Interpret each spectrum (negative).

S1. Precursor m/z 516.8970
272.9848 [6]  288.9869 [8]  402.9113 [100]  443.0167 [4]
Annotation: Likely silver adduct ion: AgC16H9NO10Cl-. The spectrum may be mixed. Observed at 10.3 min. CE 35.

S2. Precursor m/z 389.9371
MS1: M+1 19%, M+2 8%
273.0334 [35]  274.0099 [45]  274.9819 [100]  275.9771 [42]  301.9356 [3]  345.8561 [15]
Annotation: Reads as inorganic or metal-containing ion. Observed at 10.3 min. CE 35.

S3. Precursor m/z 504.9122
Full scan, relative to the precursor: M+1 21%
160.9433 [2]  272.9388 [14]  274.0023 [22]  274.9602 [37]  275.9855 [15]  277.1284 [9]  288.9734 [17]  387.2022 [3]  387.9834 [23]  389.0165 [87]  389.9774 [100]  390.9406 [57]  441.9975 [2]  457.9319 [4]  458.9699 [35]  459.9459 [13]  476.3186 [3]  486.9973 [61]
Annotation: Reads as inorganic or metal-containing ion. Observed at 10.4 min. CE 35.

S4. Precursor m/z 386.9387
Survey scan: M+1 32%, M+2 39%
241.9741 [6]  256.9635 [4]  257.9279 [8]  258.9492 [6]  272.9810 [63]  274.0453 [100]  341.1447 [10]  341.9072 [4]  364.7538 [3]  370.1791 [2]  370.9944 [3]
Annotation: Reads as inorganic or metal-containing ion. Observed at 10.4 min. CE 35.

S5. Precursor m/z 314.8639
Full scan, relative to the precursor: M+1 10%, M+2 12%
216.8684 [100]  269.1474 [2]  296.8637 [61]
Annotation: Reads as inorganic or metal-containing ion. Observed at 10.5 min. CE 35.

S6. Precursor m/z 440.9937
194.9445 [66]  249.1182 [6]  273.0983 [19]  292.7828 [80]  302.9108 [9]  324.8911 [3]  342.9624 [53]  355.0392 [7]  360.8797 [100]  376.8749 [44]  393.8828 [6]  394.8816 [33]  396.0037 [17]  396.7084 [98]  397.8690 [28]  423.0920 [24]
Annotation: Reads as inorganic or metal-containing ion. Observed at 10.5 min. CE 35.

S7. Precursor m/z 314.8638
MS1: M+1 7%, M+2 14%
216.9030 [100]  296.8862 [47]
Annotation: Reads as inorganic or metal-containing ion. A better scan would help confirm this. Observed at 10.5 min. CE 35.

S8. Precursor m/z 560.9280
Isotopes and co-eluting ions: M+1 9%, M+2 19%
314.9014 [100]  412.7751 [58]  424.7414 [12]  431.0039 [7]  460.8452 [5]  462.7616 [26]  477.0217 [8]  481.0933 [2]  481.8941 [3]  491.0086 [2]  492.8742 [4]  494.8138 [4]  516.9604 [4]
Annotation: Reads as inorganic or metal-containing ion. Observed at 10.6 min. CE 35.

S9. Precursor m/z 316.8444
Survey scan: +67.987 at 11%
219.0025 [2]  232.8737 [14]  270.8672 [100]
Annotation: Reads as inorganic or metal-containing ion. Observed at 10.7 min. CE 35.

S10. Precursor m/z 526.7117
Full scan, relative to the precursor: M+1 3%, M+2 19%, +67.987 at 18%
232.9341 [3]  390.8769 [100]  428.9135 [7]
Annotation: Reads as inorganic or metal-containing ion. Observed at 10.7 min. CE 35.

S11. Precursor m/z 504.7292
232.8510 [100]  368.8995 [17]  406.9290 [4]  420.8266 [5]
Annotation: Reads as inorganic or metal-containing ion. Observed at 10.7 min. CE 35.

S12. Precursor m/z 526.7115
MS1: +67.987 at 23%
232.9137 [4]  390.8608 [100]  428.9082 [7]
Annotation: Reads as inorganic or metal-containing ion. Observed at 10.7 min. CE 35.

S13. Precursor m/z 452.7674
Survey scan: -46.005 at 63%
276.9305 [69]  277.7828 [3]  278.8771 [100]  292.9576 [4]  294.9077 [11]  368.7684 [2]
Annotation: Reads as inorganic or metal-containing ion. Observed at 10.7 min. CE 35.

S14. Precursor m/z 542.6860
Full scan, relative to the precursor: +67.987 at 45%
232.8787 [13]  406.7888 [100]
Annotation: Reads as inorganic or metal-containing ion. Observed at 10.8 min. CE 35.

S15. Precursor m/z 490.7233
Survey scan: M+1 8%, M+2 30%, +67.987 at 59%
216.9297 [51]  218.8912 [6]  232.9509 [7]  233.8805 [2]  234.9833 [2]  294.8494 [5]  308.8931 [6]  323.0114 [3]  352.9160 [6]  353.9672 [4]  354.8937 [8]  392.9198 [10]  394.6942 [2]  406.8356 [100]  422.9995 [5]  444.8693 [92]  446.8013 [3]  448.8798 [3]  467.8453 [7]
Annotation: Reads as inorganic or metal-containing ion. Observed at 10.8 min. CE 35.

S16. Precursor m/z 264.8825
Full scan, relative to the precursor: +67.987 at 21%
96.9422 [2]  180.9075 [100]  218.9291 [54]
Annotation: Reads as inorganic or metal-containing ion. Observed at 10.8 min. CE 35.

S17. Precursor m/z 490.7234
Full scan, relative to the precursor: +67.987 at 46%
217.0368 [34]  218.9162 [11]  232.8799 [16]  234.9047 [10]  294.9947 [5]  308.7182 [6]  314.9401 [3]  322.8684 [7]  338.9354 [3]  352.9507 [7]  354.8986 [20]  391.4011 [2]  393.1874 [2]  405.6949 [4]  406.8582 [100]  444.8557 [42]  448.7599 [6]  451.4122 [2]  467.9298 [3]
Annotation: Reads as inorganic or metal-containing ion. Observed at 10.8 min. CE 35.

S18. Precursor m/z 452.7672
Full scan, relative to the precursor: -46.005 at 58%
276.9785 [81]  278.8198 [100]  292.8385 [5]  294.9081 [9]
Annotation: Reads as inorganic or metal-containing ion. Observed at 10.8 min. CE 35.

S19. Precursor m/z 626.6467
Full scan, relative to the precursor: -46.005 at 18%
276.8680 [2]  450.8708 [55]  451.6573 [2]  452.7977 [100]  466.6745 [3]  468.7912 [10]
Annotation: Reads as inorganic or metal-containing ion. Observed at 10.8 min. CE 35.

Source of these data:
Listed for the study as a whole: Petroselinum crispum, blank sample
Acquired on: LTQ-FT (Thermo Fisher Scientific)
Sample: cultivar: Paramount; tissue: root; organism: Petroselinum crispum; treatment: cultivation shelf grown, 15N labeled
Project: LC-MS analysis of parsley
